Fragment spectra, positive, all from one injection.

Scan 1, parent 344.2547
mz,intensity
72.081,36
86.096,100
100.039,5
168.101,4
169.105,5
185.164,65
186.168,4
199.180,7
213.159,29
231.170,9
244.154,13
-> Tentatively Val-Leu-Ile, CCC(C)C(NC(=O)C(CC(C)C)NC(=O)C(N)C(C)C)C(=O)O or a related isomer (C17H33N3O4, [M+H]+). Likely class: Polypeptides. (p = 0.52). Elutes at 3.2 min.
Ranked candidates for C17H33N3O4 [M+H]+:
  0.06 Val-Ile-Ile, CCC(C)C(NC(=O)C(NC(=O)C(N)C(C)C)C(C)CC)C(=O)O
  0.04 Val-Ile-Leu, CCC(C)C(NC(=O)C(N)C(C)C)C(=O)NC(CC(C)C)C(=O)O
  0.03 Val-Leu-Ile, CCC(C)C(NC(=O)C(CC(C)C)NC(=O)C(N)C(C)C)C(=O)O
  0.87 something else
Fragment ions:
  244.154 = C12H22NO4+
  231.170 = C11H23N2O3+
  213.159 = C11H21N2O2+
  199.180 = C11H23N2O+
  185.164 = C10H21N2O+
  168.101 = C9H14NO2+
  100.039 = C4H6NO2+
  86.096 = C5H12N+
  72.081 = C4H10N+

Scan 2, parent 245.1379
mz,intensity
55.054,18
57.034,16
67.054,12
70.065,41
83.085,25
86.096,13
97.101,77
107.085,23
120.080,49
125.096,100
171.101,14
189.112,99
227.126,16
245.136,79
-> Mass differences fit C6H10O5 to 83.085. Low-mass fragments fit 171.101 C9H15O3+, 125.096 C8H13O+, 120.080 C8H10N+, 107.085 C8H11+, 97.101 C7H13+, 86.096 C5H12N+, 83.085 C6H11+, 70.065 C4H8N+, 67.054 C5H7+, 57.034 C3H5O+, 55.054 C4H7+. Possible markers: 120.080 (phenylalanine immonium), 70.065 (proline immonium). Elutes at 3.3 min.

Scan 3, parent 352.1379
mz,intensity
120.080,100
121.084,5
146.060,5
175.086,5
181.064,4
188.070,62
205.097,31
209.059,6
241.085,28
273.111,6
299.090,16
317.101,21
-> Ion formula probably C17H22NO7+. (p = 0.61). Elutes at 3.3 min.
Fragment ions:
  317.101 = C17H17O6+ loss of H2O + NH3
  299.090 = C17H15O5+ loss of 2 H2O + NH3
  273.111 = C16H17O4+ loss of CH5NO3
  241.085 = C15H13O3+
  209.059 = C14H9O2+
  188.070 = C11H10NO2+
  181.064 = C13H9O+

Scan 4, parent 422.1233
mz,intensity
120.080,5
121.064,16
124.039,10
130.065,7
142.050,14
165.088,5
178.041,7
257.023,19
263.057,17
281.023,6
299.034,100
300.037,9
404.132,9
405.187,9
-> Low-mass fragments fit 142.050 C6H8NO3+, 130.065 C9H8N+, 124.039 C6H6NO2+, 121.064 C8H9O+. Elutes at 3.3 min.

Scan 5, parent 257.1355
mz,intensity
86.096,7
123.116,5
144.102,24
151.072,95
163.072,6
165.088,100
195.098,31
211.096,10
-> Ion formula probably C9H17N6O3+. (p = 0.64). Elutes at 3.1 min.
Ranked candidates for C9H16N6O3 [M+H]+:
  0.11 COCNc1nc(NCC=O)nc(NCOC)n1
  0.05 N-[4,6-bis(methoxymethylamino)-1,3,5-triazin-2-yl]acetamide, COCNc1nc(NCOC)nc(NC(C)=O)n1
  0.84 something else
Fragment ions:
  195.098 = C7H11N6O+ loss of C2H6O2
  165.088 = C6H9N6+ loss of C3H8O3
  163.072 = C6H7N6+ loss of C3H10O3
  86.096 = C5H12N+

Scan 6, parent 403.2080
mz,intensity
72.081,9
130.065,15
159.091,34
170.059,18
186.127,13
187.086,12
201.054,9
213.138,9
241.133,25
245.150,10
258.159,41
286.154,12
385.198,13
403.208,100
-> Mass differences fit H2O to 385.198. Low-mass fragments fit 159.091 C10H11N2+, 130.065 C9H8N+, 72.081 C4H10N+. Possible markers: 159.091 (tryptophan immonium), 130.065 (indole methylene). Tentative formulas, best first: C19H27N6O4+ (86% of fragment height). Elutes at 3.4 min.

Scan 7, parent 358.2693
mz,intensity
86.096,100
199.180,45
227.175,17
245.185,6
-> Ion C18H36N3O4+, likely [M+H]+ of C18H35N3O4; structure open. (p = 0.98). Elutes at 3.4 min.
Ranked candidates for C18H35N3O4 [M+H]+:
  0.15 Leu-leu-leu, CC(C)CC(N)C(=O)NC(CC(C)C)C(=O)NC(CC(C)C)C(=O)O
  0.04 Ile-Ile-Ile, CCC(C)C(N)C(=O)NC(C(=O)NC(C(=O)O)C(C)CC)C(C)CC
  0.81 something else
Fragment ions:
  245.185 = C12H25N2O3+
  227.175 = C12H23N2O2+
  199.180 = C11H23N2O+
  86.096 = C5H12N+

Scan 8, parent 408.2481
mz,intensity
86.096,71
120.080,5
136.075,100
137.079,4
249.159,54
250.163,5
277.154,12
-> Tentatively Tyr-Leu-Ile, CCC(C)C(NC(=O)C(CC(C)C)NC(=O)C(N)Cc1ccc(O)cc1)C(=O)O or a related isomer (C21H33N3O5, [M+H]+). (p = 0.52). Elutes at 3.3 min.
Ranked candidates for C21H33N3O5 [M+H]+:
  0.04 Tyr-Leu-Leu, CC(C)CC(NC(=O)C(CC(C)C)NC(=O)C(N)Cc1ccc(O)cc1)C(=O)O
  0.04 Tyr-Leu-Ile, CCC(C)C(NC(=O)C(CC(C)C)NC(=O)C(N)Cc1ccc(O)cc1)C(=O)O
  0.03 Neurotensin 11-13, CCC(C)C(NC(=O)C(N)Cc1ccc(O)cc1)C(=O)NC(CC(C)C)C(=O)O
  0.03 Leu-Tyr-Ile, CCC(C)C(NC(=O)C(Cc1ccc(O)cc1)NC(=O)C(N)CC(C)C)C(=O)O
  0.86 something else
Fragment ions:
  277.154 = C15H21N2O3+
  249.159 = C14H21N2O2+
  136.075 = C8H10NO+
  120.080 = C8H10N+
  86.096 = C5H12N+

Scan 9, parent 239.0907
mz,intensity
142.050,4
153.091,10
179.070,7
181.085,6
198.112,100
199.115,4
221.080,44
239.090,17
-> Ion C12H15O5+, likely [M+H]+ of C12H14O5; structure open. Some main peaks are unassigned, so the spectrum may be mixed. Elutes at 3.2 min.

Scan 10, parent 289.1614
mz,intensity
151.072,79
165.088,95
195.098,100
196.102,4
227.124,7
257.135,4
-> [M+H]+ of C10H20N6O4; best candidate, uncertain: COCN(CO)c1nc(N)nc(N(COC)COC)n1. Likely class: Organooxygen compounds. (p = 0.50). Elutes at 3.1 min.
Ranked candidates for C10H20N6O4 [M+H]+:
  0.50 COCN(CO)c1nc(N)nc(N(COC)COC)n1
  0.13 COCNc1nc(NCOC)nc(N(CO)COC)n1
  0.37 something else
Fragment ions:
  257.135 = C9H17N6O3+ loss of CH4O
  227.124 = C8H15N6O2+ loss of C2H6O2
  195.098 = C7H11N6O+ loss of C3H10O3

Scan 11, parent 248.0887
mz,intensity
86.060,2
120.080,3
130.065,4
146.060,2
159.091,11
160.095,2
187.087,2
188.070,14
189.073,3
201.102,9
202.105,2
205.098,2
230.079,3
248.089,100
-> Ion formula probably C11H15NNaO4+. A better scan would help confirm this. Elutes at 3.1 min.

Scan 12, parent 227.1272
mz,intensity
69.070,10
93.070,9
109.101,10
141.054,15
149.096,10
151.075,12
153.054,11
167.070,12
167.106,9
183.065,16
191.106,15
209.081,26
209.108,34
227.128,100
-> Mass differences fit 2 H2O to 191.106, C2H4O2 to 167.106. Low-mass fragments fit 167.106 C10H15O2+, 167.070 C9H11O3+, 153.054 C8H9O3+, 149.096 C10H13O+, 141.054 C7H9O3+, 109.101 C8H13+, 93.070 C7H9+, 69.070 C5H9+. Elutes at 3.3 min.

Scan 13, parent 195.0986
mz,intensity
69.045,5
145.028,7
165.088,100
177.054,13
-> Ion formula probably C7H11N6O+. Possibly formed in the source. (p = 0.90). Elutes at 3.1 min.
Fragment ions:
  165.088 = C6H9N6+ loss of CH2O
  69.045 = C3H5N2+

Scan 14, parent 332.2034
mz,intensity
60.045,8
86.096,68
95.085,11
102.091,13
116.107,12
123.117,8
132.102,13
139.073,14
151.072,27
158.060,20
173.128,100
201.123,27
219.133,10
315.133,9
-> Low-mass fragments fit 173.128 C8H17N2O2+, 132.102 C6H14NO2+, 123.117 C9H15+, 116.107 C6H14NO+, 102.091 C5H12NO+, 95.085 C7H11+, 86.096 C5H12N+, 60.045 C2H6NO+. Possible markers: 86.096 (leucine or isoleucine immonium). Elutes at 3.1 min.

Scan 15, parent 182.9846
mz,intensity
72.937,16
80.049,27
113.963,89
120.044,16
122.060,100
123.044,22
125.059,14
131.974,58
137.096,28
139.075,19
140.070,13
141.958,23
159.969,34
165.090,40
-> Likely iron adduct ion: FeC5H7N2O2+. (p = 0.93). Elutes at 3.1 min.

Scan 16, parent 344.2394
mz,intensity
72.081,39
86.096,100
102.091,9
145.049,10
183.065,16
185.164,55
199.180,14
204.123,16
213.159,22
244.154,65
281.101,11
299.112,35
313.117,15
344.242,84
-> Low-mass fragments fit 102.091 C5H12NO+, 86.096 C5H12N+, 72.081 C4H10N+. Possible markers: 86.096 (leucine or isoleucine immonium). Elutes at 3.2 min.

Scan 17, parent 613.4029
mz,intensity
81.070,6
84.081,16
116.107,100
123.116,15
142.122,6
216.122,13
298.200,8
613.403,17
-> Ion formula probably C32H57N2O9+. (p = 0.78). Elutes at 3.2 min.
Fragment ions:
  613.403 = C32H57N2O9+ precursor
  298.200 = C16H28NO4+
  216.122 = C10H18NO4+
  142.122 = C8H16NO+
  123.116 = C9H15+
  116.107 = C6H14NO+
  84.081 = C5H10N+
  81.070 = C6H9+

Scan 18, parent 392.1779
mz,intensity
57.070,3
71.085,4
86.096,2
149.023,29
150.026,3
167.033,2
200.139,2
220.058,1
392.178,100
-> Ion C17H27N3NaO6+, likely [M+Na]+ of C17H27N3O6; structure open. Likely class: Carboxylic acids and derivatives. This ion alone may not settle the call. (p = 0.80). Elutes at 3.2 min.
Fragment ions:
  392.178 = C17H27N3NaO6+ precursor
  220.058 = C9H11NNaO4+
  200.139 = C9H18N3O2+
  167.033 = C8H7O4+
  149.023 = C8H5O3+
  86.096 = C5H12N+
  71.085 = C5H11+
  57.070 = C4H9+

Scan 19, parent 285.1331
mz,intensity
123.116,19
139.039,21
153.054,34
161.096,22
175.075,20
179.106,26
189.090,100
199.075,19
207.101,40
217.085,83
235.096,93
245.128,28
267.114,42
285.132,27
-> Low-mass fragments fit 153.054 C8H9O3+, 139.039 C7H7O3+, 123.116 C9H15+. Tentative formulas, best first: C14H21O6+ (82% of fragment height). Elutes at 3.1 min.

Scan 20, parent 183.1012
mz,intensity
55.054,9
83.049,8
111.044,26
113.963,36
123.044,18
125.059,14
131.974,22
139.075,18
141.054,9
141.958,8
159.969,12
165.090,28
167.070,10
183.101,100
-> Ion C10H15O3+, likely [M+H]+ of C10H14O3; structure open. (p = 0.86). Elutes at 3.3 min.
Fragment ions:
  183.101 = C10H15O3+ precursor
  167.070 = C9H11O3+ loss of CH4
  165.090 = C10H13O2+ loss of H2O
  141.054 = C7H9O3+ loss of C3H6
  139.075 = C8H11O2+ loss of C2H4O
  125.059 = C7H9O2+ loss of C3H6O
  123.044 = C7H7O2+ loss of C3H8O
  111.044 = C6H7O2+ loss of C4H8O
  83.049 = C5H7O+
  55.054 = C4H7+

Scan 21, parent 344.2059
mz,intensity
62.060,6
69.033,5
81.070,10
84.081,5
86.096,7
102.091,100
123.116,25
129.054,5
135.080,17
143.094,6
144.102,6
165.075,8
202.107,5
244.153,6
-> Ion formula probably C17H30NO6+. (p = 0.73). Elutes at 3.3 min.
Fragment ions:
  244.153 = C12H22NO4+
  202.107 = C9H16NO4+
  165.075 = C6H13O5+
  135.080 = C9H11O+
  129.054 = C6H9O3+
  123.116 = C9H15+
  81.070 = C6H9+
  69.033 = C4H5O+

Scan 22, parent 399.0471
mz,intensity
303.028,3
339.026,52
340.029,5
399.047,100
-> Ion C15H18Cl2N2NaO5+, likely [M+Na]+ of C15H18Cl2N2O5; structure open. This ion alone may not settle the call. (p = 0.76). Elutes at 3.3 min.
Fragment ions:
  399.047 = C15H18Cl2N2NaO5+ precursor
  339.026 = C13H14Cl2N2NaO3+ loss of C2H4O2
  303.028 = C12H13Cl2N2O3+ loss of C3H5NaO2

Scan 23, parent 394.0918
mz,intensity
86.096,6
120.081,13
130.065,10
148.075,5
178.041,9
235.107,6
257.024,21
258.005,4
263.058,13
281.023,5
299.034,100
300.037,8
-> Ion C15H22Cl2N3O5+, likely [M+NH4]+ of C15H18Cl2N2O5; structure open. (p = 0.81). Elutes at 3.3 min.
Ranked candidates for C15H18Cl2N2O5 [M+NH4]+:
  0.20 CC(=O)Nc1ccc(C(O)C(COC(C)=O)NC(=O)C(Cl)Cl)cc1 (in silico)
  0.80 something else
Fragment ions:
  299.034 = C13H13Cl2N2O2+ loss of C2H9NO3
  281.023 = C13H11Cl2N2O+
  263.058 = C13H12ClN2O2+
  257.024 = C11H11Cl2N2O+
  235.107 = C12H15N2O3+
  178.041 = C10H9ClN+
  148.075 = C9H10NO+
  130.065 = C9H8N+
  120.081 = C8H10N+
  86.096 = C5H12N+

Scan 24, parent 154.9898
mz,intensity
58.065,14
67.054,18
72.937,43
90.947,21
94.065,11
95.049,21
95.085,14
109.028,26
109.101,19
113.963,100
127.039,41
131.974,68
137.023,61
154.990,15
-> Likely iron adduct ion: FeC4H7N2O+. (p = 0.93). Elutes at 3.2 min.

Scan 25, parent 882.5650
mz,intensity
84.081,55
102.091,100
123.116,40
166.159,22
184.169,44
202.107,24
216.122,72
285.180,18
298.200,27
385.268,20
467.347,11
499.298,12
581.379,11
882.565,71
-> Low-mass fragments fit 166.159 C11H20N+, 123.116 C9H15+, 102.091 C5H12NO+, 84.081 C5H10N+. Possible markers: 84.081 (lysine or pipecolate immonium). Elutes at 3.2 min.

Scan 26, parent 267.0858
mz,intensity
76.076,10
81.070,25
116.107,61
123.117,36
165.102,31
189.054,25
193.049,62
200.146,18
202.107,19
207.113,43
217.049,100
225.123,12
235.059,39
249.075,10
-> Mass differences fit H2O to 249.075, CH4O to 235.059. Low-mass fragments fit 116.107 C6H14NO+, 81.070 C6H9+, 76.076 C3H10NO+. Elutes at 3.1 min.

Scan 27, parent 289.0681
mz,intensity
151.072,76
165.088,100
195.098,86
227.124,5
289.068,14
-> Ion formula probably C13H14NaO6+. This ion alone may not settle the call. Elutes at 3.1 min.

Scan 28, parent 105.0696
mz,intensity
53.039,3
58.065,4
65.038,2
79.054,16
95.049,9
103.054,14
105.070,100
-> Composition C8H9+; not identified further. Elutes at 3.2 min.

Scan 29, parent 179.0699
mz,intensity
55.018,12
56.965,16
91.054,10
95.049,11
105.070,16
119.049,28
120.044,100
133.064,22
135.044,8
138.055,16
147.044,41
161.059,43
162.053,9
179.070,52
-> Composition C10H11O3+; not identified further. (p = 1.00). Elutes at 3.3 min.
Fragment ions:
  179.070 = C10H11O3+ precursor
  161.059 = C10H9O2+ loss of H2O
  147.044 = C9H7O2+ loss of CH4O
  135.044 = C8H7O2+ loss of C2H4O
  133.064 = C9H9O+ loss of CH2O2
  119.049 = C8H7O+ loss of C2H4O2
  105.070 = C8H9+ loss of C2H2O3
  95.049 = C6H7O+ loss of C4H4O2
  91.054 = C7H7+ loss of C3H4O3
  55.018 = C3H3O+

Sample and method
Sample origin: Alternaria
Instrument: Q Exactive
Time: 3 weeks
Method: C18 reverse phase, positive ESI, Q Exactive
Extract: ethyl acetate
Material: fungal culture extract
Project: Chemical and Genetic Fungal Diversity
Repository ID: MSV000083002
